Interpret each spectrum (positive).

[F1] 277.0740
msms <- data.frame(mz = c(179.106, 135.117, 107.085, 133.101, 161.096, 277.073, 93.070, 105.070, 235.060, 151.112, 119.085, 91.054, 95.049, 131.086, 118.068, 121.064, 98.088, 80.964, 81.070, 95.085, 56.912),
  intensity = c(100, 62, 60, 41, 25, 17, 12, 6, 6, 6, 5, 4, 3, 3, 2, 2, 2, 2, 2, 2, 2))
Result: C11H17O6S+; most likely C11H16O6S as [M+H]+. No structure assigned. Confidence 0.77. Elutes at 2.2 min.
Ranked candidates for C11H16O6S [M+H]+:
- CC1(C)CC(OS(=O)(=O)O)CC2(C)OC(=O)C=C12 (in silico), p=0.11
- something else, p=0.89
Peak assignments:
- 277.073 = C11H17O6S+ precursor
- 179.106 = C11H15O2+ (loss of H2O4S)
- 151.112 = C10H15O+ (loss of CH2O5S)
- 135.117 = C10H15+ (loss of CH2O6S)
- 119.085 = C9H11+ (loss of C2H6O6S)
- 107.085 = C8H11+ (loss of C3H6O6S)
- 105.070 = C8H9+ (loss of C3H8O6S)
- 93.070 = C7H9+ (loss of C4H8O6S)
- 91.054 = C7H7+ (loss of C4H10O6S)

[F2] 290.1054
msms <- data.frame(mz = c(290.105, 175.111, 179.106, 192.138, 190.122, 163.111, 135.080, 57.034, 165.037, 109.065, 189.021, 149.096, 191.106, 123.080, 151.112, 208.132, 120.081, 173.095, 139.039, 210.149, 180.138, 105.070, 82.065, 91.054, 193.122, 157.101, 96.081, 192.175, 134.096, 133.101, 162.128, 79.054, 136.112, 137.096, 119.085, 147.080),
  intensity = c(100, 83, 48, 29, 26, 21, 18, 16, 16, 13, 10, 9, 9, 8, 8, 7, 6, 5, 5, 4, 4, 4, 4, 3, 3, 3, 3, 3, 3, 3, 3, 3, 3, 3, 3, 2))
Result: Tentative formulas, best first: C12H20NO5S+ 0.77. The first would be C12H19NO5S as [M+H]+. Assuming C12H20NO5S+: fragments: 210.149 C12H20NO2+, 208.132 C12H18NO2+, 193.122 C12H17O2+, 192.138 C12H18NO+, 191.106 C12H15O2+, 190.122 C12H16NO+, 189.021 C7H9O4S+, 180.138 C11H18NO+, 179.106 C11H15O2+, 165.037 C9H9OS+, 163.111 C11H15O+, 151.112 C10H15O+, 149.096 C10H13O+, 139.039 C7H7O3+, 135.080 C9H11O+, 123.080 C8H11O+, 120.081 C8H10N+, 109.065 C7H9O+, 105.070 C8H9+, 91.054 C7H7+, 82.065 C5H8N+, 57.034 C3H5O+. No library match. Elutes at 2.4 min.

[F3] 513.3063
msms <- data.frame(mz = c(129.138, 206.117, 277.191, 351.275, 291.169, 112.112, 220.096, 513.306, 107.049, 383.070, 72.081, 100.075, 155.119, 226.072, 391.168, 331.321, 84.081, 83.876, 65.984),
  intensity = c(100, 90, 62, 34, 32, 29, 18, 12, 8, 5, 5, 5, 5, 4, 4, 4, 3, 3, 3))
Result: C28H41N4O5+; most likely C28H40N4O5 as [M+H]+. No structure assigned. Confidence 0.70. Elutes at 2.4 min.
Ranked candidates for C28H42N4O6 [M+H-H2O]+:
- Kukoamine A, O=C(CCc1ccc(O)c(O)c1)NCCCNCCCCNCCCNC(=O)CCc1ccc(O)c(O)c1, p=0.10
- something else, p=0.90
Peak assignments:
- 513.306 = C28H41N4O5+ precursor
- 351.275 = C19H35N4O2+ (loss of C9H6O3)
- 291.169 = C16H23N2O3+
- 277.191 = C16H25N2O2+
- 220.096 = C12H14NO3+
- 206.117 = C12H16NO2+
- 129.138 = C7H17N2+
- 112.112 = C7H14N+
- 107.049 = C7H7O+
- 100.075 = C5H10NO+
- 72.081 = C4H10N+

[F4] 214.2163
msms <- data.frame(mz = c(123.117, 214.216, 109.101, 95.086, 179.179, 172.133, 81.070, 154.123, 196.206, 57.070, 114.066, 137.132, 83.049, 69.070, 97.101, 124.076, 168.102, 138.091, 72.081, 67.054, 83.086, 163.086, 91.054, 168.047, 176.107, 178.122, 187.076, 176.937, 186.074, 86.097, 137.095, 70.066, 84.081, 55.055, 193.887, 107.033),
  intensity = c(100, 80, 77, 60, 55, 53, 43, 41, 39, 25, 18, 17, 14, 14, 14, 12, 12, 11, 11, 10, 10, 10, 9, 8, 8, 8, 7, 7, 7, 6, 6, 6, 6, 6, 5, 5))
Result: Ion formula C13H28NO+; adduct and structure open. Confidence 1.00. Elutes at 2.4 min.
Peak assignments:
- 214.216 = C13H28NO+ precursor
- 196.206 = C13H26N+ (loss of H2O)
- 179.179 = C13H23+ (loss of H2O + NH3)
- 137.132 = C10H17+ (loss of C3H11NO)
- 109.101 = C8H13+ (loss of C5H15NO)
- 97.101 = C7H13+ (loss of C6H15NO)
- 95.086 = C7H11+ (loss of C6H17NO)
- 86.097 = C5H12N+ (loss of C8H16O)
- 84.081 = C5H10N+ (loss of C8H18O)
- 83.086 = C6H11+ (loss of C7H17NO)
- 83.049 = C5H7O+ (loss of C8H21N)
- 81.070 = C6H9+ (loss of C7H19NO)
- 72.081 = C4H10N+ (loss of C9H18O)
- 70.066 = C4H8N+ (loss of C9H20O)
- 69.070 = C5H9+ (loss of C8H19NO)
- 67.054 = C5H7+ (loss of C8H21NO)
- 57.070 = C4H9+ (loss of C9H19NO)
- 55.055 = C4H7+ (loss of C9H21NO)

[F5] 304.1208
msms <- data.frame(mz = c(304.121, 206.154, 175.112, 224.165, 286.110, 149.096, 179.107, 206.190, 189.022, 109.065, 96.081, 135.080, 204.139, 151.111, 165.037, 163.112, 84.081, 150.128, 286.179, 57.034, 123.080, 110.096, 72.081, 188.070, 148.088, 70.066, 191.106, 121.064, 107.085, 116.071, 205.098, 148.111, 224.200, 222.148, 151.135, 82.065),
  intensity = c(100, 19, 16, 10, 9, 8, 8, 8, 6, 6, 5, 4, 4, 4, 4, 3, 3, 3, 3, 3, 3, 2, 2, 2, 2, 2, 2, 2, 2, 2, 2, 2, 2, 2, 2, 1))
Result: C13H22NO5S+; most likely C13H21NO5S as [M+H]+. No structure assigned. Confidence 0.77. Elutes at 2.5 min.
Peak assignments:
- 304.121 = C13H22NO5S+ precursor
- 286.110 = C13H20NO4S+ (loss of H2O)
- 224.165 = C13H22NO2+ (loss of SO3)
- 222.148 = C13H20NO2+ (loss of H2O3S)
- 206.154 = C13H20NO+ (loss of H2O4S)
- 204.139 = C13H18NO+ (loss of H4O4S)
- 191.106 = C12H15O2+ (loss of CH7NO3S)
- 189.022 = C7H9O4S+ (loss of C6H13NO)
- 188.070 = C11H10NO2+ (loss of C2H12O3S)
- 179.107 = C11H15O2+ (loss of C2H7NO3S)
- 175.112 = C12H15O+ (loss of CH7NO4S)
- 165.037 = C9H9OS+ (loss of C4H13NO4)
- 163.112 = C11H15O+ (loss of C2H7NO4S)
- 151.111 = C10H15O+ (loss of C3H7NO4S)
- 150.128 = C10H16N+ (loss of C3H6O5S)
- 149.096 = C10H13O+ (loss of C3H9NO4S)
- 148.111 = C10H14N+ (loss of C3H8O5S)
- 148.088 = C10H12O+•
- 135.080 = C9H11O+ (loss of C4H11NO4S)
- 123.080 = C8H11O+ (loss of C5H11NO4S)
- 121.064 = C8H9O+ (loss of C5H13NO4S)
- 116.071 = C5H10NO2+ (loss of C8H12O3S)
- 110.096 = C7H12N+ (loss of C6H10O5S)
- 109.065 = C7H9O+ (loss of C6H13NO4S)
- 107.085 = C8H11+ (loss of C5H11NO5S)
- 96.081 = C6H10N+
- 84.081 = C5H10N+
- 82.065 = C5H8N+
- 72.081 = C4H10N+
- 70.066 = C4H8N+
- 57.034 = C3H5O+

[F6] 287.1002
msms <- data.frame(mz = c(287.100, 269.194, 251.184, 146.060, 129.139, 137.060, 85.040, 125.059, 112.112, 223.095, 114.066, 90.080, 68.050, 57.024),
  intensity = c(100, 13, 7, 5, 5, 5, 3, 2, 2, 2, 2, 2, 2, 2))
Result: Ion formula C13H16N2NaO4+; adduct and structure open. This ion alone may not settle the call. Elutes at 2.6 min.

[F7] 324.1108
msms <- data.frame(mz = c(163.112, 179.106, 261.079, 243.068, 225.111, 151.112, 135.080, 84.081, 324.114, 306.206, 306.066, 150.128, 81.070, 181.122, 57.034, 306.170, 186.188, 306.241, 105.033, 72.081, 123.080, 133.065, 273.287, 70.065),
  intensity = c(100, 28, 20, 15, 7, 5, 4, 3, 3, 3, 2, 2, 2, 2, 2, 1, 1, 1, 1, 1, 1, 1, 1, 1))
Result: Tentative formulas, best first: C12H22NO7S+ 0.63; C15H19ClN3O3+ 0.21. Assuming C12H22NO7S+: fragment formulas: 261.079 C11H17O5S+, 243.068 C11H15O4S+, 225.111 C12H17O4+, 179.106 C11H15O2+, 163.112 C11H15O+, 151.112 C10H15O+, 135.080 C9H11O+. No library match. Elutes at 2.7 min.

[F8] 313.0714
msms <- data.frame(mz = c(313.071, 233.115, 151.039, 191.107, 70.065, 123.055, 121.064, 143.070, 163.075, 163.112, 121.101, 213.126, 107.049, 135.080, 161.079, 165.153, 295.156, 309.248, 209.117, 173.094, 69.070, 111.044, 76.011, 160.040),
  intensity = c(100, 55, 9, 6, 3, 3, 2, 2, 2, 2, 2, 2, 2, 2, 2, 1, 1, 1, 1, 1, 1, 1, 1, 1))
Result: Tentative composition C12H18NaO6S+. Confidence 0.68. Elutes at 2.7 min.
Peak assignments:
- 313.071 = C12H18NaO6S+ precursor
- 233.115 = C12H18NaO3+ (loss of SO3)
- 151.039 = C8H7O3+ (loss of C4H11NaO3S)

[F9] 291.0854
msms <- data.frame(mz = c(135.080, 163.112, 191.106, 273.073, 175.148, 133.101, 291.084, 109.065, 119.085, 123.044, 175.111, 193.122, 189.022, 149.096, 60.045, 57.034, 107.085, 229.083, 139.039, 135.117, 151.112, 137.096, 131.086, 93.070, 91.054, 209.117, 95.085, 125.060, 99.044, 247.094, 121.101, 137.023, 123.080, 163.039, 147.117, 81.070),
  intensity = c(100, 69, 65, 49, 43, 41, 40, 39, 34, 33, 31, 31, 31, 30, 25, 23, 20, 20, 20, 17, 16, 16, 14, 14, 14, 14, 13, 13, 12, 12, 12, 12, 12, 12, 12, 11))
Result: Small ions: 163.112 C11H15O+, 151.112 C10H15O+, 149.096 C10H13O+, 139.039 C7H7O3+, 137.096 C9H13O+, 137.023 C7H5O3+, 135.117 C10H15+, 135.080 C9H11O+, 131.086 C10H11+, 125.060 C7H9O2+, 123.080 C8H11O+, 123.044 C7H7O2+, 119.085 C9H11+, 109.065 C7H9O+, 107.085 C8H11+, 99.044 C5H7O2+, 95.085 C7H11+, 93.070 C7H9+, 91.054 C7H7+, 81.070 C6H9+, 60.045 C2H6NO+, 57.034 C3H5O+. Formula: undetermined. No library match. Elutes at 2.7 min.

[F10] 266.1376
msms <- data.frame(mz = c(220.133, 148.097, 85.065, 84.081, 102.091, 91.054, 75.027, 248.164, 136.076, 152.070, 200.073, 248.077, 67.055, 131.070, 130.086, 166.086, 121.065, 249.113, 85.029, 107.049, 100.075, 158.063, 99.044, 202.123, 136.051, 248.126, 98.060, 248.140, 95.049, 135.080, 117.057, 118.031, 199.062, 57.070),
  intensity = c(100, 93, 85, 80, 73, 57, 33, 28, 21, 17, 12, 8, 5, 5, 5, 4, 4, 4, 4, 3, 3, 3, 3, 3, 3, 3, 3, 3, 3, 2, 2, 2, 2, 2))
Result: Neutral losses: CH2O2 to 220.133. Tentative formulas, best first: C14H20NO4+ 0.88. The first would be C14H19NO4 as [M+H]+. Assuming C14H20NO4+: assigned ions: 249.113 C14H17O4+, 220.133 C13H18NO2+, 166.086 C9H12NO2+, 152.070 C8H10NO2+, 148.097 C6H14NO3+, 136.076 C8H10NO+, 131.070 C6H11O3+, 130.086 C6H12NO2+, 121.065 C8H9O+, 102.091 C5H12NO+, 91.054 C7H7+, 85.065 C5H9O+, 84.081 C5H10N+, 67.055 C5H7+. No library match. Elutes at 2.8 min.

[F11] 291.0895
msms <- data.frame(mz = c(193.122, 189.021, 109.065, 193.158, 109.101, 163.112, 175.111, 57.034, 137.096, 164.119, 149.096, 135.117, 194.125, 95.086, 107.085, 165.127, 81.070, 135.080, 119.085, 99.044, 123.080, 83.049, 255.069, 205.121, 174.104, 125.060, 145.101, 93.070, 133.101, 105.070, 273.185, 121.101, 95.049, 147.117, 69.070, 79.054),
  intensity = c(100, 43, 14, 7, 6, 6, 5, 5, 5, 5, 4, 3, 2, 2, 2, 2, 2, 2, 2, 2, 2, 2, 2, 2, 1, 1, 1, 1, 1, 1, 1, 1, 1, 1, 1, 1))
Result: Tentative composition C12H19O6S+. Confidence 0.67. Elutes at 3.2 min.
Peak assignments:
- 193.122 = C12H17O2+ (loss of H2O4S)
- 189.021 = C7H9O4S+ (loss of C5H10O2)
- 163.112 = C11H15O+ (loss of CH4O5S)
- 137.096 = C9H13O+ (loss of C3H6O5S)
- 109.101 = C8H13+ (loss of C4H6O6S)
- 109.065 = C7H9O+ (loss of C5H10O5S)
- 57.034 = C3H5O+

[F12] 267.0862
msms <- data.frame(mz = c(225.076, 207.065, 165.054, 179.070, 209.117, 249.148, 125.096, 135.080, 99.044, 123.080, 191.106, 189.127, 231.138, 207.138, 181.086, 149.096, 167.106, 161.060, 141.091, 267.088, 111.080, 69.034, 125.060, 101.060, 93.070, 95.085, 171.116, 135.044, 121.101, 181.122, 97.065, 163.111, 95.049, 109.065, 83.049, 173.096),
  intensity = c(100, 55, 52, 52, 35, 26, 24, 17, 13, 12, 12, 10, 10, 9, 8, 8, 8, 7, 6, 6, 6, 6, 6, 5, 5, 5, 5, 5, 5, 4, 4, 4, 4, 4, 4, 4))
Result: C13H15O6+; most likely C13H14O6 as [M+H]+. No structure assigned. Confidence 0.82. Elutes at 3.3 min.
Peak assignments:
- 267.088 = C13H15O6+ precursor
- 225.076 = C11H13O5+ (loss of C2H2O)
- 207.065 = C11H11O4+ (loss of C2H4O2)
- 181.086 = C10H13O3+ (loss of C3H2O3)
- 179.070 = C10H11O3+ (loss of C3H4O3)
- 167.106 = C10H15O2+ (loss of C3O4)
- 165.054 = C9H9O3+ (loss of C4H6O3)
- 161.060 = C10H9O2+ (loss of C3H6O4)
- 149.096 = C10H13O+ (loss of C3H2O5)
- 135.080 = C9H11O+ (loss of C4H4O5)
- 135.044 = C8H7O2+ (loss of C5H8O4)
- 125.060 = C7H9O2+ (loss of C6H6O4)
- 123.080 = C8H11O+ (loss of C5H4O5)
- 111.080 = C7H11O+ (loss of C6H4O5)
- 109.065 = C7H9O+ (loss of C6H6O5)
- 101.060 = C5H9O2+ (loss of C8H6O4)
- 99.044 = C5H7O2+ (loss of C8H8O4)
- 97.065 = C6H9O+ (loss of C7H6O5)
- 95.085 = C7H11+ (loss of C6H4O6)
- 95.049 = C6H7O+ (loss of C7H8O5)
- 93.070 = C7H9+ (loss of C6H6O6)

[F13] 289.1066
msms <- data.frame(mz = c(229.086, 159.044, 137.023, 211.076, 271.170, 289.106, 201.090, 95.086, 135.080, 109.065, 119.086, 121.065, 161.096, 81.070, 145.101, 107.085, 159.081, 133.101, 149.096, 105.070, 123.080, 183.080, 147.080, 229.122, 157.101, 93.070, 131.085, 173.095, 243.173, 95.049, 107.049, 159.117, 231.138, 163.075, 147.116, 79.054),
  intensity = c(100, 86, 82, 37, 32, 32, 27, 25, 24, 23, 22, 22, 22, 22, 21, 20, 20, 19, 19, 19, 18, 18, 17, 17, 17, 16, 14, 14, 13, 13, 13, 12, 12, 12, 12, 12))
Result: Tentative composition C16H17O5+. Confidence 0.83. Elutes at 3.5 min.
Peak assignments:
- 289.106 = C16H17O5+ precursor
- 229.086 = C14H13O3+ (loss of C2H4O2)
- 211.076 = C14H11O2+ (loss of C2H6O3)
- 201.090 = C13H13O2+ (loss of C3H4O3)
- 183.080 = C13H11O+ (loss of C3H6O4)
- 173.095 = C12H13O+ (loss of C4H4O4)
- 163.075 = C10H11O2+ (loss of C6H6O3)
- 161.096 = C11H13O+ (loss of C5H4O4)
- 159.117 = C12H15+ (loss of C4H2O5)
- 159.081 = C11H11O+ (loss of C5H6O4)
- 159.044 = C10H7O2+ (loss of C6H10O3)
- 157.101 = C12H13+ (loss of C4H4O5)
- 149.096 = C10H13O+ (loss of C6H4O4)
- 147.080 = C10H11O+ (loss of C6H6O4)
- 145.101 = C11H13+ (loss of C5H4O5)
- 137.023 = C7H5O3+ (loss of C9H12O2)
- 135.080 = C9H11O+ (loss of C7H6O4)
- 131.085 = C10H11+ (loss of C6H6O5)
- 123.080 = C8H11O+ (loss of C8H6O4)
- 121.065 = C8H9O+ (loss of C8H8O4)
- 119.086 = C9H11+ (loss of C7H6O5)
- 109.065 = C7H9O+ (loss of C9H8O4)
- 107.085 = C8H11+ (loss of C8H6O5)
- 107.049 = C7H7O+ (loss of C9H10O4)
- 105.070 = C8H9+ (loss of C8H8O5)
- 95.086 = C7H11+ (loss of C9H6O5)
- 95.049 = C6H7O+ (loss of C10H10O4)
- 93.070 = C7H9+ (loss of C9H8O5)
- 81.070 = C6H9+
- 79.054 = C6H7+

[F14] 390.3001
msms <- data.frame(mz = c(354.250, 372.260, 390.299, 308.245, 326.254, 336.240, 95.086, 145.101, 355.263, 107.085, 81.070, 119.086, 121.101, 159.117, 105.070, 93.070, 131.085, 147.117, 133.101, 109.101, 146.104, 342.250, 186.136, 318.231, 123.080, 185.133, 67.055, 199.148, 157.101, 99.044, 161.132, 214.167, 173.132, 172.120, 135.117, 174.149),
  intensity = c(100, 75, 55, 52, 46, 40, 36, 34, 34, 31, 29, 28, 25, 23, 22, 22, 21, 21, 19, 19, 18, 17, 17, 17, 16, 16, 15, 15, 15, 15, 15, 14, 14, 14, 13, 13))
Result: Tentative composition C24H40NO3+. Confidence 0.68. Elutes at 3.7 min.
Peak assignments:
- 390.299 = C24H40NO3+ precursor
- 355.263 = C24H35O2+ (loss of H2O + NH3)
- 199.148 = C15H19+ (loss of C9H21NO3)
- 185.133 = C14H17+
- 174.149 = C9H20NO2+
- 173.132 = C13H17+
- 161.132 = C12H17+
- 159.117 = C12H15+
- 157.101 = C12H13+
- 147.117 = C11H15+
- 145.101 = C11H13+
- 135.117 = C10H15+
- 131.085 = C10H11+
- 123.080 = C8H11O+
- 119.086 = C9H11+
- 109.101 = C8H13+
- 107.085 = C8H11+
- 105.070 = C8H9+
- 99.044 = C5H7O2+
- 95.086 = C7H11+
- 93.070 = C7H9+
- 81.070 = C6H9+
- 67.055 = C5H7+

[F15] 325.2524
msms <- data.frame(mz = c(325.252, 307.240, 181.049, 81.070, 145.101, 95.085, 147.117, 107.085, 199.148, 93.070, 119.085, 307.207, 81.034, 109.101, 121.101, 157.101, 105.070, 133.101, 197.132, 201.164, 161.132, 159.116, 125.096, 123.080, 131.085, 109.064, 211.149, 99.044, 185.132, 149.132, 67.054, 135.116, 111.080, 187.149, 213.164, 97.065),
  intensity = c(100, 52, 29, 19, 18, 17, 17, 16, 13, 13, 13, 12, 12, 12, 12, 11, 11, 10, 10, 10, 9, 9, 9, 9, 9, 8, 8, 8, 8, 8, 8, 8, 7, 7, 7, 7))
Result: Tentative composition C23H33O+. Confidence 0.80. Elutes at 3.7 min.
Peak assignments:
- 325.252 = C23H33O+ precursor
- 213.164 = C16H21+ (loss of C7H12O)
- 211.149 = C16H19+ (loss of C7H14O)
- 201.164 = C15H21+ (loss of C8H12O)
- 199.148 = C15H19+ (loss of C8H14O)
- 197.132 = C15H17+ (loss of C8H16O)
- 187.149 = C14H19+ (loss of C9H14O)
- 185.132 = C14H17+ (loss of C9H16O)
- 161.132 = C12H17+ (loss of C11H16O)
- 159.116 = C12H15+ (loss of C11H18O)
- 157.101 = C12H13+ (loss of C11H20O)
- 149.132 = C11H17+ (loss of C12H16O)
- 147.117 = C11H15+ (loss of C12H18O)
- 145.101 = C11H13+ (loss of C12H20O)
- 135.116 = C10H15+ (loss of C13H18O)
- 131.085 = C10H11+ (loss of C13H22O)
- 125.096 = C8H13O+
- 123.080 = C8H11O+
- 119.085 = C9H11+
- 111.080 = C7H11O+
- 109.101 = C8H13+
- 109.064 = C7H9O+
- 107.085 = C8H11+
- 105.070 = C8H9+
- 97.065 = C6H9O+
- 95.085 = C7H11+
- 93.070 = C7H9+
- 81.070 = C6H9+
- 81.034 = C5H5O+
- 67.054 = C5H7+

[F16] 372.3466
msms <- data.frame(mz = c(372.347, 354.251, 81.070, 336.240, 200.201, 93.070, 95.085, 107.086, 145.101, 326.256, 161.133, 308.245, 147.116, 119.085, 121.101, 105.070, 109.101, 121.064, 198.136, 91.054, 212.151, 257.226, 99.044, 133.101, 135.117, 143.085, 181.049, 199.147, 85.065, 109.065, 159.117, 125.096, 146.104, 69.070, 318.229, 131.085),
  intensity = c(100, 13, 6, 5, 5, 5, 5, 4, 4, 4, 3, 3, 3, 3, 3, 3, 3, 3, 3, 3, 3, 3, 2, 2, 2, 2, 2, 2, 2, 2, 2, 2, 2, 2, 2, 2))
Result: Small ions: 161.133 C12H17+, 159.117 C12H15+, 147.116 C11H15+, 145.101 C11H13+, 143.085 C11H11+, 135.117 C10H15+, 131.085 C10H11+, 125.096 C8H13O+, 121.064 C8H9O+, 119.085 C9H11+, 109.101 C8H13+, 109.065 C7H9O+, 107.086 C8H11+, 105.070 C8H9+, 99.044 C5H7O2+, 95.085 C7H11+, 93.070 C7H9+, 91.054 C7H7+, 85.065 C5H9O+, 81.070 C6H9+, 69.070 C5H9+. Commonly read as 91.054 (benzyl or tropylium), though other structures fit. Formula: undetermined. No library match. Elutes at 3.7 min.

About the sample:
Source given for the study: environmental samples
MS platform: Q Exactive
Method: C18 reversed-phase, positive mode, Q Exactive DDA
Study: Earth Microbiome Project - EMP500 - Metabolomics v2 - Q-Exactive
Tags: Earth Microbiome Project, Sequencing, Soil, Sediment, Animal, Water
